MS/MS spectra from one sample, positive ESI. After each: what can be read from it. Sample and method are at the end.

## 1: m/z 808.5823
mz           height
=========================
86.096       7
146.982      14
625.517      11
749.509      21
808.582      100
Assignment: Mass differences fit C3H9N to 749.509. Assigned ions: 749.509 C41H75NaO8P+, 146.982 C2H5NaO4P+. Likely the lipid PC 36:2 (C44H84NO8P, [M+Na]+).

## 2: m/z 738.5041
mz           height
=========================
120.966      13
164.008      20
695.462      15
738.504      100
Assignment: Tentatively the lipid PE 34:2 (C39H74NO8P, [M+Na]+).

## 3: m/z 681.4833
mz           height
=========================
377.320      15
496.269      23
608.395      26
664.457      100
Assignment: Mass differences fit NH3 to 664.457. Ion formula probably C42H67NO4P+. The selected precursor is its M+1 isotope peak.

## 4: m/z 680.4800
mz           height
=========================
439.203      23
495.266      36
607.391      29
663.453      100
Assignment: Mass differences fit NH3 to 663.453. Likely Tris(2,4-di-tert-butylphenyl)phosphate, CC(C)(C)c1ccc(OP(=O)(Oc2ccc(C(C)(C)C)cc2C(C)(C)C)Oc2ccc(C(C)(C)C)cc2C(C)(C)C)c(C(C)(C)C)c1 (C42H63O4P, [M+NH4]+).
Candidates for C42H63O4P [M+NH4]+, with the chance of each: Tris(2,4-di-tert-butylphenyl)phosphate, CC(C)(C)c1ccc(OP(=O)(Oc2ccc(C(C)(C)C)cc2C(C)(C)C)Oc2ccc(C(C)(C)C)cc2C(C)(C)C)c(C(C)(C)C)c1, p=0.72; none of these, p=0.28

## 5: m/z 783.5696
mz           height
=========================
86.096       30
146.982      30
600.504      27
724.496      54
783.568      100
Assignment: Mass differences fit C3H9N to 724.496. Ion formula probably C42H82NNaO8P+. The selected precursor is its M+1 isotope peak.

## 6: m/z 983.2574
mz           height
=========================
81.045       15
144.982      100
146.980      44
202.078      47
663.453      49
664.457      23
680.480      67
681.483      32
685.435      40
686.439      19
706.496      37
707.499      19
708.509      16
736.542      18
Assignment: Reads as siloxane background ion. This scan alone may not settle the call.

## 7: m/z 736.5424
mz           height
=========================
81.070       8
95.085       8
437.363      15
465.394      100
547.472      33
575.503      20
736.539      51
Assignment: Small ions: 95.085 C7H11+, 81.070 C6H9+. Ranked ion formulas (unconfirmed): C46H75NO4P+ 0.16.

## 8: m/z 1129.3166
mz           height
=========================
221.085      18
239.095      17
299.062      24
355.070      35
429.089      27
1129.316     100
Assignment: Reads as siloxane background ion.

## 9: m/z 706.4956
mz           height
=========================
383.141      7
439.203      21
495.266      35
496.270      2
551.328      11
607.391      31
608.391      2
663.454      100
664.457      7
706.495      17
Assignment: Ranked ion formulas (unconfirmed): C44H69NO4P+ 0.21.

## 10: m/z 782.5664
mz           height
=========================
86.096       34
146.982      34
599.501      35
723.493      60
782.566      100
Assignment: Mass differences fit C3H9N to 723.493. Likely the lipid PC 34:1 (C42H82NO8P, [M+Na]+).

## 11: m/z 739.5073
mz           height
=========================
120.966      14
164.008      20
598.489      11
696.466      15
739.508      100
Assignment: Mass differences fit C2H8NO4P to 598.489. Ion formula probably C39H74NNaO8P+. The selected precursor is its M+1 isotope peak.

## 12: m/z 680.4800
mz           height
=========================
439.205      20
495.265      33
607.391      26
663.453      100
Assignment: Mass differences fit NH3 to 663.453. Peaks explained: 663.453 C42H64O4P+, 607.391 C38H56O4P+, 495.265 C30H40O4P+. Likely Tris(2,4-di-tert-butylphenyl)phosphate, CC(C)(C)c1ccc(OP(=O)(Oc2ccc(C(C)(C)C)cc2C(C)(C)C)Oc2ccc(C(C)(C)C)cc2C(C)(C)C)c(C(C)(C)C)c1 (C42H63O4P, [M+NH4]+). Likely class: Organic phosphoric acids and derivatives.
Candidates for C42H63O4P [M+NH4]+, with the chance of each: Tris(2,4-di-tert-butylphenyl)phosphate, CC(C)(C)c1ccc(OP(=O)(Oc2ccc(C(C)(C)C)cc2C(C)(C)C)Oc2ccc(C(C)(C)C)cc2C(C)(C)C)c(C(C)(C)C)c1, p=0.72; none of these, p=0.28

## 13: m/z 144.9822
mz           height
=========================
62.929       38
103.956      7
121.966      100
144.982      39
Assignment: Reads as inorganic or metal-containing ion.

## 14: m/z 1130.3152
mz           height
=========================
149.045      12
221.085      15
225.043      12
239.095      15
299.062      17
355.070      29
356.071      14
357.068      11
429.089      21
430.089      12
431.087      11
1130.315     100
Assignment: Reads as siloxane background ion.

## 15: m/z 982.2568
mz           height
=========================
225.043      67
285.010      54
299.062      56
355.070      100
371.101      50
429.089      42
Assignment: Reads as siloxane background ion.

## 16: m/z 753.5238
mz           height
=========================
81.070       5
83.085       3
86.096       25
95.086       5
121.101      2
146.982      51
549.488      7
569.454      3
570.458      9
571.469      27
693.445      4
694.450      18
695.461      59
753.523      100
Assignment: Mass differences fit C3H9N to 694.450. Likely the lipid PC 32:2 (C40H76NO8P, [M+Na]+). The selected precursor is its M+1 isotope peak.

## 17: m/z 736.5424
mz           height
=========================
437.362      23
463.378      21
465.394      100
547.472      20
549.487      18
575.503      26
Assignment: Ranked ion formulas (unconfirmed): C46H75NO4P+ 0.19.

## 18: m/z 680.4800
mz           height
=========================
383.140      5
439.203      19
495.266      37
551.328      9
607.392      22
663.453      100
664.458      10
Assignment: Mass differences fit NH3 to 663.453. Likely Tris(2,4-di-tert-butylphenyl)phosphate, CC(C)(C)c1ccc(OP(=O)(Oc2ccc(C(C)(C)C)cc2C(C)(C)C)Oc2ccc(C(C)(C)C)cc2C(C)(C)C)c(C(C)(C)C)c1 (C42H63O4P, [M+NH4]+).
Candidates for C42H63O4P [M+NH4]+, with the chance of each: Tris(2,4-di-tert-butylphenyl)phosphate, CC(C)(C)c1ccc(OP(=O)(Oc2ccc(C(C)(C)C)cc2C(C)(C)C)Oc2ccc(C(C)(C)C)cc2C(C)(C)C)c(C(C)(C)C)c1, p=0.82; none of these, p=0.18

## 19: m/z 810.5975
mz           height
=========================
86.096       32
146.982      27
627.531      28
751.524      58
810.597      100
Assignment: Mass differences fit C3H9N to 751.524. Likely the lipid PC 36:1 (C44H86NO8P, [M+Na]+). Another ion of the same compound would help confirm this.

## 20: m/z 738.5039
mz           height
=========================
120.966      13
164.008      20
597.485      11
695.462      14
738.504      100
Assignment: Mass differences fit C2H8NO4P to 597.485. Likely the lipid PE 34:2 (C39H74NO8P, [M+Na]+).

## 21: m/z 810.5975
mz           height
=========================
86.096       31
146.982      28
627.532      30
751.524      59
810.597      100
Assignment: Mass differences fit C3H9N to 751.524. Likely the lipid PC 36:1 (C44H86NO8P, [M+Na]+). Another ion of the same compound would help confirm this.

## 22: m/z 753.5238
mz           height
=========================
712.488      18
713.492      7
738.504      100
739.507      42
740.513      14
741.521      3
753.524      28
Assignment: Likely the lipid PC 32:2 (C40H76NO8P, [M+Na]+). The selected precursor is its M+1 isotope peak.

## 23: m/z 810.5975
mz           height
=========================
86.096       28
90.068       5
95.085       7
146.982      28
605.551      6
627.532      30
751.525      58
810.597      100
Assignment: Mass differences fit C3H9N to 751.525. Likely the lipid PC 36:1 (C44H86NO8P, [M+Na]+). Another ion of the same compound would help confirm this.

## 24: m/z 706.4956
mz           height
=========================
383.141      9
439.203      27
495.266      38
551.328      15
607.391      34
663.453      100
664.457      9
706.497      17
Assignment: Ranked ion formulas (unconfirmed): C44H69NO4P+ 0.16.

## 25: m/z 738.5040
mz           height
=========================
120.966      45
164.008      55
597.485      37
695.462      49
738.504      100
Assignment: Mass differences fit C2H8NO4P to 597.485. Peaks explained: 695.462 C37H69NaO8P+, 164.008 C2H8NNaO4P+. Likely the lipid PE 34:2 (C39H74NO8P, [M+Na]+).

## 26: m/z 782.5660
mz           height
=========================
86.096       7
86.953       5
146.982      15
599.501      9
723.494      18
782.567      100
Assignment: Mass differences fit C3H9N to 723.494. Likely the lipid PC 34:1 (C42H82NO8P, [M+Na]+).

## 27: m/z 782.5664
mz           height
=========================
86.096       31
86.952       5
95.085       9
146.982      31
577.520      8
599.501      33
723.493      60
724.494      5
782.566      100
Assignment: Mass differences fit C3H9N to 723.493. Likely the lipid PC 34:1 (C42H82NO8P, [M+Na]+).

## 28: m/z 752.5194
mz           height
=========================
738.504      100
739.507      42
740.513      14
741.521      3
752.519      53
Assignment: C40H76NNaO8P+; most likely C40H76NO8P as [M+Na]+. No structure assigned. This scan alone may not settle the call.

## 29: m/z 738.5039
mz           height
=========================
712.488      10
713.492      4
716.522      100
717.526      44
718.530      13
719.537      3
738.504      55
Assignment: Ion formula probably C39H74NNaO8P+. This scan alone may not settle the call. Much of the strong signal is not assigned to this ion.
